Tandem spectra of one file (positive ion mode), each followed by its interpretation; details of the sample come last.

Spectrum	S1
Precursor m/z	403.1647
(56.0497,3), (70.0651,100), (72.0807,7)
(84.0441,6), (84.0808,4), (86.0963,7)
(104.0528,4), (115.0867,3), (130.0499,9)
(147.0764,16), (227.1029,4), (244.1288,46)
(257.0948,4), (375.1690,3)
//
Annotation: By mass alone: 147.0764 C5H11N2O3+, 130.0499 C5H8NO3+, 86.0963 C5H12N+, 84.0441 C4H6NO+, 72.0807 C4H10N+, 70.0651 C4H8N+. Possible markers: 70.0651 (proline immonium). Formula candidates: C16H27N4O6S+ (score 0.10, explains 100%). Retention 209 s.

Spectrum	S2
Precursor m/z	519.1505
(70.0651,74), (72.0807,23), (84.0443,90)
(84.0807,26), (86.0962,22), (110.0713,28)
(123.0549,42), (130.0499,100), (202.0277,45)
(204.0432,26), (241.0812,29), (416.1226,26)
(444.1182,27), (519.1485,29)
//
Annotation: Mass differences fit C2H5NO2 to 444.1182. By mass alone: 130.0499 C5H8NO3+, 123.0549 C6H7N2O+, 110.0713 C5H8N3+, 86.0962 C5H12N+, 84.0807 C5H10N+, 84.0443 C4H6NO+, 72.0807 C4H10N+, 70.0651 C4H8N+. Possible markers: 110.0713 (histidine immonium), 86.0962 (leucine or isoleucine immonium), 84.0807 (lysine or pipecolate immonium). Formula candidates: C26H23N4O8+ (score 0.14, explains 96%). Retention 205 s.

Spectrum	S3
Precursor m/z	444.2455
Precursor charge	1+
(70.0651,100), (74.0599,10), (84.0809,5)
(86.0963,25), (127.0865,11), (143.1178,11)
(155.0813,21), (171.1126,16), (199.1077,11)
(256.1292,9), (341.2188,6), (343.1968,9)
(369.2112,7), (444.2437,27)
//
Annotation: C19H34N5O7+; most likely C19H33N5O7 as [M+H]+. No structure assigned. Confidence 0.78. Retention 206 s.
Peak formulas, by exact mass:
70.0651: C4H8N+
74.0599: C3H8NO+
84.0809: C5H10N+
86.0963: C5H12N+
127.0865: C6H11N2O+
143.1178: C7H15N2O+
155.0813: C7H11N2O2+
171.1126: C8H15N2O2+
199.1077: C9H15N2O3+
256.1292: C11H18N3O4+ (C8H16N2O3 lost)
341.2188: C16H29N4O4+ (C3H5NO3 lost)
343.1968: C15H27N4O5+ (C4H7NO2 lost)
444.2437: precursor

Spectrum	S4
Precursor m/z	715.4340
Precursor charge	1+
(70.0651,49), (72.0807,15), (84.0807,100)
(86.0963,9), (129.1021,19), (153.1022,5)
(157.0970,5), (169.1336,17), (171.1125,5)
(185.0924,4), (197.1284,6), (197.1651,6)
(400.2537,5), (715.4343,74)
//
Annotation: By mass alone: 169.1336 C9H17N2O+, 153.1022 C8H13N2O+, 129.1021 C6H13N2O+, 86.0963 C5H12N+, 84.0807 C5H10N+, 72.0807 C4H10N+, 70.0651 C4H8N+. Possible markers: 84.0807 (lysine or pipecolate immonium), 70.0651 (proline immonium). Formula candidates: C32H59N8O10+ (score 0.08, explains 97%). Retention 209 s.

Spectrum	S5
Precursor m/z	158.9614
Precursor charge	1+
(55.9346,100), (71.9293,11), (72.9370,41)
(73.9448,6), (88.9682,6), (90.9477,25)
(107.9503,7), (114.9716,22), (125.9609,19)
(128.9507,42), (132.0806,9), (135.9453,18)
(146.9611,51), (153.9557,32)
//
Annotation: Reads as inorganic or metal-containing ion. Confidence 0.80. Retention 208 s.

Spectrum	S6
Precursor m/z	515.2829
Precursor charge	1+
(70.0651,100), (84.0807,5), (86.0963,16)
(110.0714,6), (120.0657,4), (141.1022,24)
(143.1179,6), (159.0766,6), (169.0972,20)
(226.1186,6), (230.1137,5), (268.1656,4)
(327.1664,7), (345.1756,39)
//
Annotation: By mass alone: 169.0972 C8H13N2O2+, 159.0766 C6H11N2O3+, 143.1179 C7H15N2O+, 141.1022 C7H13N2O+, 110.0714 C5H8N3+, 86.0963 C5H12N+, 84.0807 C5H10N+, 70.0651 C4H8N+. Possible markers: 86.0963 (leucine or isoleucine immonium), 70.0651 (proline immonium). Retention 209 s.

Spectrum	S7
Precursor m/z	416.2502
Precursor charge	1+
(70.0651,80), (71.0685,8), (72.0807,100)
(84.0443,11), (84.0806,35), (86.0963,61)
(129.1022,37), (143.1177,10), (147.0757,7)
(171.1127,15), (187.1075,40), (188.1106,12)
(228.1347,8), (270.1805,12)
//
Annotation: C18H34N5O6+; most likely C18H33N5O6 as [M+H]+. No structure assigned. Confidence 0.88. Retention 207 s.
Peak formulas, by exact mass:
70.0651: C4H8N+
72.0807: C4H10N+
84.0443: C4H6NO+
84.0806: C5H10N+
86.0963: C5H12N+
129.1022: C6H13N2O+
143.1177: C7H15N2O+
147.0757: C5H11N2O3+
171.1127: C8H15N2O2+
187.1075: C8H15N2O3+
228.1347: C10H18N3O3+ (C8H16N2O3 lost)
270.1805: C13H24N3O3+ (C5H10N2O3 lost)

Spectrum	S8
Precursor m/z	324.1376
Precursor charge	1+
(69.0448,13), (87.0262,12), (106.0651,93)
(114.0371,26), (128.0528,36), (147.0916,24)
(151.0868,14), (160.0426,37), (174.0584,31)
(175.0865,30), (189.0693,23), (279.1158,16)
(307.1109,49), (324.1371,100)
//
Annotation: Likely CC1(C)SC(CNC(=O)C(N)c2ccccc2)NC1C(=O)O (C15H21N3O3S, [M+H]+). Confidence 0.70. Retention 208 s.
Peak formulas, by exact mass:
69.0448: C3H5N2+
87.0262: C4H7S+
106.0651: C7H8N+ (piece *C(N)c1ccccc1)
114.0371: C5H8NS+
128.0528: C6H10NS+ (C9H12N2O3 lost)
147.0916: C9H11N2+ (C6H11NO3S lost)
151.0868: C8H11N2O+ (piece *NC(=O)C(N)c1ccccc1)
160.0426: C6H10NO2S+ (piece *C1NC(C(=O)O)C(C)(C)S1)
174.0584: C7H12NO2S+ (piece *CC1NC(C(=O)O)C(C)(C)S1)
175.0865: C10H11N2O+ (C5H11NO2S lost)
189.0693: C7H13N2O2S+ (piece *NCC1NC(C(=O)O)C(C)(C)S1)
279.1158: C14H19N2O2S+ (CH3NO lost)
307.1109: C15H19N2O3S+ (NH3 lost)
324.1371: precursor
Chance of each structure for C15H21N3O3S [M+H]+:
CC1(C)SC(CNC(=O)C(N)c2ccccc2)NC1C(=O)O: 70%
other: 30%

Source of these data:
Sample origin: Mus musculus
Mass spectrometer: Q Exactive
Preparation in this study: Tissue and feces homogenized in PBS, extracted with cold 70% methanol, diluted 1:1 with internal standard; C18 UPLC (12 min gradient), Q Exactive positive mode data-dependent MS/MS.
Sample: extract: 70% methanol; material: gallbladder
Project: BAAT knockout mouse metabolome
Keywords: Mouse, bile acid, BAAT
Repository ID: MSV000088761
